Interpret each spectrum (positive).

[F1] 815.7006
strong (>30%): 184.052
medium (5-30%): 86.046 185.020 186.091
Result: Tentatively the lipid SM 42:1;O2 (C47H95N2O6P, [M+H]+). Estimated probability 0.53. Retention 43.8 min.
Assigned peaks: 185.020 = C4H10O6P+; 186.091 = C12H12NO+

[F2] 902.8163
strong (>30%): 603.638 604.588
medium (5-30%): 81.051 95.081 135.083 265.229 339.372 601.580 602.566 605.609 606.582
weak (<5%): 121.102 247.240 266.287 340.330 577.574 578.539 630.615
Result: Best ion formula, uncertain: C57H108NO6+. Retention 43.8 min.

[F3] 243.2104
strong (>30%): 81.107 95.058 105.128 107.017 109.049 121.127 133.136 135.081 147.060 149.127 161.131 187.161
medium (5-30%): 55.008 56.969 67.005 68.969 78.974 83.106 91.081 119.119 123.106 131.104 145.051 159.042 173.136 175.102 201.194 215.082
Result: Best ion formula, uncertain: C18H27+. This scan alone may not settle the call. Much of the strong signal is not assigned to this ion. Retention 43.8 min.

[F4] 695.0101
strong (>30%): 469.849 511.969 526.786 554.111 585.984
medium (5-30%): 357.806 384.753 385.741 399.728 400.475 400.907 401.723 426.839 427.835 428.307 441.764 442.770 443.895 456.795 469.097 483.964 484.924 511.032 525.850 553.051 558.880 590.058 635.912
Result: Reads as inorganic or metal-containing ion. Estimated probability 0.65. Retention 43.8 min.

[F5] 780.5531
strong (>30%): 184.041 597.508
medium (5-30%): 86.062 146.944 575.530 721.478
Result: Best ion formula, uncertain: C44H79NO8P+. This scan alone may not settle the call. Retention 43.8 min.

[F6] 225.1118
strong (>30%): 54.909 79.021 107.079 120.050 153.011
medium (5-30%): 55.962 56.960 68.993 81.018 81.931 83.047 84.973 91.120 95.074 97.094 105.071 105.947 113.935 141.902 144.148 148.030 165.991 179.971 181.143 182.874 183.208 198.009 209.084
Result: Best ion formula, uncertain: C12H17O4+. This scan alone may not settle the call. Much of the strong signal is not assigned to this ion. Retention 43.8 min.

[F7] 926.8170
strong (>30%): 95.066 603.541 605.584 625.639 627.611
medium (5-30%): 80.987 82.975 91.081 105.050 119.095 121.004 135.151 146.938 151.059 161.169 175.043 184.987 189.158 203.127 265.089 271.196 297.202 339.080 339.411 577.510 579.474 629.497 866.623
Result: Composition C59H108NO6+; not identified further. Retention 43.8 min.

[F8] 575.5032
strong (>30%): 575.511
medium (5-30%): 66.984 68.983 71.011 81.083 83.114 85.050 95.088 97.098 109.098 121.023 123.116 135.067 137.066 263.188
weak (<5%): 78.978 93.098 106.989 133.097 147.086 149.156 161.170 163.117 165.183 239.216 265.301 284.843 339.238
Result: Not annotated. Retention 43.8 min.

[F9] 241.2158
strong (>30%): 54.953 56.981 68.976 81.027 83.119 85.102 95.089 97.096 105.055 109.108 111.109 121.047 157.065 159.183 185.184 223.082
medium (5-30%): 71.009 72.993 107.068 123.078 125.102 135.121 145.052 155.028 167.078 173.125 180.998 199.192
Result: No annotation. Retention 43.8 min.

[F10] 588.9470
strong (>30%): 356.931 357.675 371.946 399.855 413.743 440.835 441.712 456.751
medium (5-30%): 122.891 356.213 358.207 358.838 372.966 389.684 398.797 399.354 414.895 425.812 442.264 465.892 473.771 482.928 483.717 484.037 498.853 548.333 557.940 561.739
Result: Reads as inorganic or metal-containing ion. Estimated probability 0.65. Retention 43.8 min.

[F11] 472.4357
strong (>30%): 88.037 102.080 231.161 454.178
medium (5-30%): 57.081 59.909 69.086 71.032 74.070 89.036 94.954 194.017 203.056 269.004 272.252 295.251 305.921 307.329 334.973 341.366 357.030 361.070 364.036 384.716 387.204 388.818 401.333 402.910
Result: Best ion formula, uncertain: C28H58NO4+. Much of the strong signal is not assigned to this ion. Retention 43.8 min.

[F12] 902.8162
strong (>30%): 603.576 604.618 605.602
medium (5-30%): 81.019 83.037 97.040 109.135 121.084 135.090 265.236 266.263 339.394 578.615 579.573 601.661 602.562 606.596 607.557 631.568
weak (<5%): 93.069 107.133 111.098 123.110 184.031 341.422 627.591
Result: Best ion formula, uncertain: C57H108NO6+. Retention 43.8 min.

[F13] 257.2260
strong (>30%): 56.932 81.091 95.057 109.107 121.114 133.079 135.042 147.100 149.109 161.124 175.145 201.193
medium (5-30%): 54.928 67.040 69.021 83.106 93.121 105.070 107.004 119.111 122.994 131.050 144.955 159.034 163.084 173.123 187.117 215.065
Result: Best ion formula, uncertain: C19H29+. This scan alone may not settle the call. Much of the strong signal is not assigned to this ion. Retention 43.8 min.

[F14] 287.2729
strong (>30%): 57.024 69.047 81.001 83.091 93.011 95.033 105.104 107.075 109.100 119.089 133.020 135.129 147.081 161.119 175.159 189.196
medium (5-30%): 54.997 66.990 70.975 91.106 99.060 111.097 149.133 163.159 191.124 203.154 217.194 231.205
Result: Best ion formula, uncertain: C21H35+. This scan alone may not settle the call. Much of the strong signal is not assigned to this ion. Retention 43.8 min.

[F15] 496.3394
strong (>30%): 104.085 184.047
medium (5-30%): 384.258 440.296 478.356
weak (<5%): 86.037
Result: Best ion formula, uncertain: C24H51NO7P+. Much of the strong signal is not assigned to this ion. Retention 43.8 min.

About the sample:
Source: Homo sapiens
Instrument: Orbitrap Eclipse
Preparation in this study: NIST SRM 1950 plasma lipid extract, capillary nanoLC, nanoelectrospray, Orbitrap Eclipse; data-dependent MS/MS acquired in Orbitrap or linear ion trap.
Method: MS/MS in quadrupole linear ion trap
Material: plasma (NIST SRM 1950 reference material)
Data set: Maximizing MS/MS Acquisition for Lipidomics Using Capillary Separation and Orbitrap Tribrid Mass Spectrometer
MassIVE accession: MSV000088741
